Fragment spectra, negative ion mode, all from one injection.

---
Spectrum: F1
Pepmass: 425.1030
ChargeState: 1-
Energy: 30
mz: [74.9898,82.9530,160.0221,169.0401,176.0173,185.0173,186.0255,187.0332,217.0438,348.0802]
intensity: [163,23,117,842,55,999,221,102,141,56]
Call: Formula candidates: C18H21N2O8S- (score 0.17, explains 87%). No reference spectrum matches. Observed at 1.6 min.

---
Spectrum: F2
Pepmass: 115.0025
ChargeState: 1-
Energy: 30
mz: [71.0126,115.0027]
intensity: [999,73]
ion: ["C3H3O2-","C4H3O4- (precursor)"]
Call: Likely formula C4H4O4 ([M-H]-, ion C4H3O4-). This scan alone may not settle the call. (p = 0.77). Observed at 1.6 min.
Structure candidates for C4H4O4 [M-H]-, most likely first: Fumaric acid, O=C(O)C=CC(=O)O 33%; something else 67%

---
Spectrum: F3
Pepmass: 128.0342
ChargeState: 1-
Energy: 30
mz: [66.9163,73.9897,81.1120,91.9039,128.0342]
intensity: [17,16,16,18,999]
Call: Best ion formula, uncertain: C5H6NO3-. This scan alone may not settle the call. Observed at 1.6 min.

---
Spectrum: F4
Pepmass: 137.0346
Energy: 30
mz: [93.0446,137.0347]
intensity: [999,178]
ion: ["C5H5N2-","C6H5N2O2- (precursor)"]
Call: Likely formula C6H6N2O2 ([M-H]-, ion C6H5N2O2-). This scan alone may not settle the call. (p = 0.85). Observed at 1.7 min.
Structure candidates for C6H6N2O2 [M-H]-, most likely first: 6-aminonicotinic acid, Nc1ccc(C(=O)O)cn1 10%; 2-aminonicotinic acid, Nc1ncccc1C(=O)O 4%; 5-methylidene-4H-pyridazine-6-carboxylic acid, C=C1CC=NN=C1C(=O)O 3%; Urocanic acid, O=C(O)C=Cc1cnc[nH]1 3%; 4-aminonicotinic acid, Nc1ccncc1C(=O)O 3%; something else 77%

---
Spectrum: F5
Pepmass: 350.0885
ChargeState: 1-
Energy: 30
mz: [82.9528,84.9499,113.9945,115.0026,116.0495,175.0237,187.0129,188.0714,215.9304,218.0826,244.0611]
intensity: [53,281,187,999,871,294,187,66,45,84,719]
ion: [null,null,null,"C4H3O4-","C8H6N-","C6H7O6-",null,"C11H10NO2-",null,null,"C13H10NO4-"]
Call: Best ion formula, uncertain: C16H16NO8-. (p = 0.82). Observed at 1.7 min.

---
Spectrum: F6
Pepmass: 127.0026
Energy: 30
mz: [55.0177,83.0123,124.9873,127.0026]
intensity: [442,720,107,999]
ion: ["C3H3O-","C4H3O2-",null,"C5H3O4- (precursor)"]
Call: Likely formula C5H4O4 ([M-H]-, ion C5H3O4-). (p = 0.90). Observed at 1.7 min.
Structure candidates for C5H4O4 [M-H]-, most likely first: 5-oxo-2H-furan-3-carboxylic acid, O=C1C=C(C(=O)O)CO1 9%; 2-oxo-3H-furan-4-carboxylic acid, O=C1CC(C(=O)O)=CO1 8%; 2-oxo-3H-furan-5-carboxylic acid, O=C1CC=C(C(=O)O)O1 (in silico) 6%; something else 77%

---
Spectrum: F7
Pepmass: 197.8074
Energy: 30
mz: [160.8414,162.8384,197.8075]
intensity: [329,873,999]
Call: Reads as inorganic or metal-containing ion. This scan alone may not settle the call. (p = 0.78). Observed at 1.7 min.

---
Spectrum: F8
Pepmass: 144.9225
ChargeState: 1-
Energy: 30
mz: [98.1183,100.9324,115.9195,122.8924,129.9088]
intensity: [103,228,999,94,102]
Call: Reads as inorganic or metal-containing ion. (p = 0.65). Observed at 1.7 min.

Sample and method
Organism or sample type: Arabidopsis thaliana
Mass spectrometer: Thermo Q Exactive HF hybrid Orbitrap
Sample metadata: method: HILIC amide, negative mode; material: plant tissue
Study: Arabidopsis Nit1 knockout metabolomics
